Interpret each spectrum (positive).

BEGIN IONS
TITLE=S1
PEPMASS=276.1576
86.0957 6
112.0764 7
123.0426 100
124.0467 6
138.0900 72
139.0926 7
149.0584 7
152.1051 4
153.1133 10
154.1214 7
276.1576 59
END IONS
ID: C16H22NO3+; most likely C16H21NO3 as [M+H]+. No structure assigned. RT 4.2 min.

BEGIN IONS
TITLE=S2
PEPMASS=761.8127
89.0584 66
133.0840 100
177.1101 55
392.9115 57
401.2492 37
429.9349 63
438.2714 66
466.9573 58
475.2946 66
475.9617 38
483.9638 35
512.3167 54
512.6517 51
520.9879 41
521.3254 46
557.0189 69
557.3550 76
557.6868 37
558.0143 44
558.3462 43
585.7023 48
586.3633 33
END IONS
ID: Fragments with one fitting formula: 89.0584 C4H9O2+. No confident formula. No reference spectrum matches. RT 4.3 min.

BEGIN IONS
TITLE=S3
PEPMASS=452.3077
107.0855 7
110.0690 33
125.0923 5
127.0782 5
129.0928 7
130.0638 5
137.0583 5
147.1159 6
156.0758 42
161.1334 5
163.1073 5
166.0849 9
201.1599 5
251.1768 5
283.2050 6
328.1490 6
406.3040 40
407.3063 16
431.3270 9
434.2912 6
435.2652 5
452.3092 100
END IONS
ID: Fragments with one fitting formula: 156.0758 C6H10N3O2+, 147.1159 C11H15+, 107.0855 C8H11+. No confident formula. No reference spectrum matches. RT 4.4 min.

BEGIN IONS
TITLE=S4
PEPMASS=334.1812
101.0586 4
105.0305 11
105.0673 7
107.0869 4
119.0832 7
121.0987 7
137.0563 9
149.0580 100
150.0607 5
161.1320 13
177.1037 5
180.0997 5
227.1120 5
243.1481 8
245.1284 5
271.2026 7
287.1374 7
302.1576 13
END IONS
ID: Tentative composition C14H28N3O4S+. This spectrum alone may not be enough to confirm it. RT 4.4 min.

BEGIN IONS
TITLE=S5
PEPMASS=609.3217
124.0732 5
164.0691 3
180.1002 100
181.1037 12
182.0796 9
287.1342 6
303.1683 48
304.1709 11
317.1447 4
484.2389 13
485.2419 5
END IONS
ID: Tentative composition C33H43N4O7+. The selected precursor is its M+2 isotope peak. RT 4.5 min.

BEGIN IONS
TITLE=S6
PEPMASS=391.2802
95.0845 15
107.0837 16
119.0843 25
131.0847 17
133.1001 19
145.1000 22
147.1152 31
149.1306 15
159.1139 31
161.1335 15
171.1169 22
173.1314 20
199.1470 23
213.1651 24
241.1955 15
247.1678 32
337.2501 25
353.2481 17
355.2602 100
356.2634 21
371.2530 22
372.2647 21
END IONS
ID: Fragments with one fitting formula: 171.1169 C13H15+, 131.0847 C10H11+. No confident formula. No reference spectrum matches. RT 4.6 min.

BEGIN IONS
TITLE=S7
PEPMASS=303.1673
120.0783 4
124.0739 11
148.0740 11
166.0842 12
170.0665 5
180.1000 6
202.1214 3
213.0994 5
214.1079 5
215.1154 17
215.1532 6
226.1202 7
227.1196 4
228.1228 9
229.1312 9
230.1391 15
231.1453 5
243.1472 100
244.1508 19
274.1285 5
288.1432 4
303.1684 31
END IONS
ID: Ranked ion formulas (unconfirmed): C12H23N4O5+ 0.12. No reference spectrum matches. RT 4.8 min.

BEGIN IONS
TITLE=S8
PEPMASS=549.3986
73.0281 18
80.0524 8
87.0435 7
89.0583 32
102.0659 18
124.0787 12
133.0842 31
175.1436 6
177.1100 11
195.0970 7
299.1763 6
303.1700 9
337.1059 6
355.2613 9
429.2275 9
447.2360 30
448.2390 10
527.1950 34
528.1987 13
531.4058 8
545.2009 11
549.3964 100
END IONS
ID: Fragments with one fitting formula: 87.0435 C4H7O2+, 73.0281 C3H5O2+. No confident formula. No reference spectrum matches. RT 4.9 min.

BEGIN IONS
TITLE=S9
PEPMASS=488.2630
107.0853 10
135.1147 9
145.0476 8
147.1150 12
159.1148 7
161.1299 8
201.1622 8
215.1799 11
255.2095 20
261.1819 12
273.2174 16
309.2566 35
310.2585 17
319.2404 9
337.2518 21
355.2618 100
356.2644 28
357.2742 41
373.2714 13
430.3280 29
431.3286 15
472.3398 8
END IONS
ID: Fragments with one fitting formula: 107.0853 C8H11+. No confident formula. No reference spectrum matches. RT 4.9 min.

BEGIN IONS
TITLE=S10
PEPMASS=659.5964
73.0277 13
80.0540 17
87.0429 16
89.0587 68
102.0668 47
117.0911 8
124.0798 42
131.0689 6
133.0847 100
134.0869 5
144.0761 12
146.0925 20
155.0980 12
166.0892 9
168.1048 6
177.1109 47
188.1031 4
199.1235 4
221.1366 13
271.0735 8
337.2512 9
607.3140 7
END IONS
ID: Fragments with one fitting formula: 89.0587 C4H9O2+, 87.0429 C4H7O2+, 73.0277 C3H5O2+. No confident formula. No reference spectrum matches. RT 5.0 min.

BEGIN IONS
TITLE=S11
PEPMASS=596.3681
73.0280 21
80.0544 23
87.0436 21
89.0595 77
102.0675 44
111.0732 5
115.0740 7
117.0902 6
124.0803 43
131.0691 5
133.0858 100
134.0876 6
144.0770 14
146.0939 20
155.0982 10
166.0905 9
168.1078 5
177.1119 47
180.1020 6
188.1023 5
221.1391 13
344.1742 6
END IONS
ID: Fragments with one fitting formula: 89.0595 C4H9O2+, 87.0436 C4H7O2+, 73.0280 C3H5O2+. No confident formula. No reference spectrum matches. RT 5.0 min.

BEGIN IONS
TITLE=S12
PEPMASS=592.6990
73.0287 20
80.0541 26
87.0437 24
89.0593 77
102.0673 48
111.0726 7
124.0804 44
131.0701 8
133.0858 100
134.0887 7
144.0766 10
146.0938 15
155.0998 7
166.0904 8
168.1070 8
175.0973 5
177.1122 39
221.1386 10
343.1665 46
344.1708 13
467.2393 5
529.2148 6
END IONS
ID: Fragments with one fitting formula: 89.0593 C4H9O2+, 87.0437 C4H7O2+, 73.0287 C3H5O2+. No confident formula. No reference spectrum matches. RT 5.0 min.

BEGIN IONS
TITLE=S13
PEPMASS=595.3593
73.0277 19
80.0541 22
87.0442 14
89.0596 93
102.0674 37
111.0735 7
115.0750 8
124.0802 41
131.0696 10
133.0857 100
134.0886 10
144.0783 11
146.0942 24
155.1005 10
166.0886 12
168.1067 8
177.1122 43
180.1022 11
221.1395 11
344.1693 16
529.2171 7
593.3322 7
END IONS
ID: Fragments with one fitting formula: 89.0596 C4H9O2+, 87.0442 C4H7O2+, 73.0277 C3H5O2+. No confident formula. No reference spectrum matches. RT 5.0 min.

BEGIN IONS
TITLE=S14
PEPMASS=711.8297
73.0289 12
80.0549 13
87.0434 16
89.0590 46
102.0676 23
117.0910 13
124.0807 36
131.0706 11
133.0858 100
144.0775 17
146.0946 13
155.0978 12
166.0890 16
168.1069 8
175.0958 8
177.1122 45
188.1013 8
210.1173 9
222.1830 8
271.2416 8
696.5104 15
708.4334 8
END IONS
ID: Fragments with one fitting formula: 131.0706 C6H11O3+, 89.0590 C4H9O2+, 87.0434 C4H7O2+, 73.0289 C3H5O2+. No confident formula. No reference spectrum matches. RT 5.0 min.

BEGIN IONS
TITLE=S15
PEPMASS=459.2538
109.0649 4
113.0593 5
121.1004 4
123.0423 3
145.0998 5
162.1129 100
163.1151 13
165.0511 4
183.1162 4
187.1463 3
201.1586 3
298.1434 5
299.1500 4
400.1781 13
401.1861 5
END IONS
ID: Neutral losses: C3H9N to 400.1781. Fragments with one fitting formula: 162.1129 C7H16NO3+. No confident formula. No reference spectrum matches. RT 5.2 min.

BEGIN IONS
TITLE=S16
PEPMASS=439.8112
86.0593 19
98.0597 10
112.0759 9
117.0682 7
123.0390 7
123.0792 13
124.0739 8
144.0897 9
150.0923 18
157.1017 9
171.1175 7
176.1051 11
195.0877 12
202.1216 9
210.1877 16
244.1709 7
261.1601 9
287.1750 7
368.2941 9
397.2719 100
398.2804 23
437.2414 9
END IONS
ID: Fragments with one fitting formula: 171.1175 C13H15+, 157.1017 C12H13+, 112.0759 C6H10NO+, 86.0593 C4H8NO+. No confident formula. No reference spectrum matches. RT 5.2 min.

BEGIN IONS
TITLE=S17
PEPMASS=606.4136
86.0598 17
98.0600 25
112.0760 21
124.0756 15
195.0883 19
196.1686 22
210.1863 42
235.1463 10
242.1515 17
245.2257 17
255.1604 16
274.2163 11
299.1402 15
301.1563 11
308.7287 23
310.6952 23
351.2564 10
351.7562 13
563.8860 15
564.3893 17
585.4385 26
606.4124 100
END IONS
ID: Fragments with one fitting formula: 112.0760 C6H10NO+, 86.0598 C4H8NO+. No confident formula. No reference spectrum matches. RT 5.3 min.

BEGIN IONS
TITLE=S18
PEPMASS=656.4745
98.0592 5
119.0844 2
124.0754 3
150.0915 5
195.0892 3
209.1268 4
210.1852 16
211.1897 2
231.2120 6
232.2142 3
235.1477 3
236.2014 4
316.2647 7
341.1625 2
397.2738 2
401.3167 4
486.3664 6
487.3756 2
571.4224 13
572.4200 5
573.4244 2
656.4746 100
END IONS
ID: Fragments with one fitting formula: 150.0915 C9H12NO+. No confident formula. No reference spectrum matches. RT 5.3 min.

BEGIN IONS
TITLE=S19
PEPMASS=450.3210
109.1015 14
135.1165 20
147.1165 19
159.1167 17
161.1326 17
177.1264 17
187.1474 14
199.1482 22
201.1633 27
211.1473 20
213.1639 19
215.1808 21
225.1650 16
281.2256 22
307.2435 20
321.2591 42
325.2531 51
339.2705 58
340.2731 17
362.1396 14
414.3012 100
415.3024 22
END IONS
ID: [M+H]+ of C26H43NO5, probably glycodeoxycholic acid, CC(CCC(=O)NCC(=O)O)C1CCC2C3CCC4CC(O)CCC4(C)C3CC(O)C12C. RT 5.4 min.
Structure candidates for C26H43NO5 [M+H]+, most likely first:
  0.81 glycodeoxycholic acid, CC(CCC(=O)NCC(=O)O)C1CCC2C3CCC4CC(O)CCC4(C)C3CC(O)C12C
  0.19 something else

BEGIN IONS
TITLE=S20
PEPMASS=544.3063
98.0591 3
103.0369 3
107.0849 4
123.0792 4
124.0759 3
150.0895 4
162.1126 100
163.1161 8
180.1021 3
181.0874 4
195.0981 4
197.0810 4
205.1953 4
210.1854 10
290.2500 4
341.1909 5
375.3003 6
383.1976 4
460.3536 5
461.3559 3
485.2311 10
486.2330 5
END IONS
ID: Neutral losses: C3H9N to 485.2311. Fragments with one fitting formula: 162.1126 C7H16NO3+. No confident formula. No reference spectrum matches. RT 5.5 min.

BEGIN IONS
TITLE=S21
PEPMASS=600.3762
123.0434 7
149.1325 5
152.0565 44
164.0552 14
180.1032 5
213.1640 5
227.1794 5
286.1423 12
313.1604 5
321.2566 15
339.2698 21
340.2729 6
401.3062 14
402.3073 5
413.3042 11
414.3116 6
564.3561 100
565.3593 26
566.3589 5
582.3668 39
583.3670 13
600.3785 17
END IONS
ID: Neutral losses: H2O to 582.3668, 2 H2O to 564.3561. Fragments with one fitting formula: 149.1325 C11H17+. No confident formula. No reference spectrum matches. RT 5.6 min.

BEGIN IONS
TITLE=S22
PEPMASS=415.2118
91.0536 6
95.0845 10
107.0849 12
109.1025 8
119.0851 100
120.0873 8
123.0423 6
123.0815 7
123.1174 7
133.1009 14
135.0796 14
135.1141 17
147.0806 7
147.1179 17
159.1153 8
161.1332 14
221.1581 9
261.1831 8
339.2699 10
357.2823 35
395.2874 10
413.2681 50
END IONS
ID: Tentative composition C24H31O6+. RT 5.8 min.
Structure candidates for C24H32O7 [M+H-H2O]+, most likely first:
  0.15 COCC(Cc1ccc(OC)c(OC)c1)C(COC)Cc1cc(OC)c2c(c1)OCO2
  0.85 something else

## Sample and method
Organism: Homo sapiens
MS platform: maXis
Preparation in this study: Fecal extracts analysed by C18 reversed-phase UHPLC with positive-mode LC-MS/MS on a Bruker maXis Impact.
Sample: method: C18 RP-UHPLC, positive mode, Bruker maXis Impact; treatment: baseline before ketone supplementation; time: baseline; material: feces
Project: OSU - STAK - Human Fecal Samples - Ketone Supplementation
